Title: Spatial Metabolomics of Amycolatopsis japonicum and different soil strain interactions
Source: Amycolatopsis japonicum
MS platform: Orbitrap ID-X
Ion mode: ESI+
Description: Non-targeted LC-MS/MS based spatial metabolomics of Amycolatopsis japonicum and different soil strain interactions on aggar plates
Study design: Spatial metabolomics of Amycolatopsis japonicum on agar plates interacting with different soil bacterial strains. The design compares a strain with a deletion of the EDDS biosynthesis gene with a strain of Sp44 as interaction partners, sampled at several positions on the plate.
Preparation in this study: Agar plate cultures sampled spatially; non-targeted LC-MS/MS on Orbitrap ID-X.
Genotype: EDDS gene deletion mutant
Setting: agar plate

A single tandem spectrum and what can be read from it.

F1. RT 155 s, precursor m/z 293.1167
strong (>30%): 86.096 [C5H12N+] 112.021 [C5H6NS+ (C6H15NO5 lost)] 211.108 [C10H15N2O3+ (CH6O2S lost)] 114.037 [C5H8NS+ (C6H13NO5 lost)] 167.118 [C9H15N2O+ (C2H6O4S lost)]
medium (5-30%): 111.055 [C5H7N2O+ (C6H14O4S lost)] 90.037 [C3H8NS+] 72.080 [C4H10N+] 141.102 [C7H13N2O+ (C4H8O4S lost)] 116.034 [C4H6NO3+ (C7H15NO2S lost)] 61.010 [C2H5S+] 174.095 [C8H16NOS+ (C3H5NO4 lost)] 81.057 84.044 [C4H6NO+] 202.089 [C9H16NO2S+ (C2H5NO3 lost)] 162.022 [C5H8NO3S+ (C6H13NO2 lost)] 70.065 [C4H8N+] 132.102 [C6H14NO2+ (C5H7NO3S lost)]
ID: Likely formula C11H20N2O5S ([M+H]+, ion C11H21N2O5S+). Likely class: Carboxylic acids and derivatives.
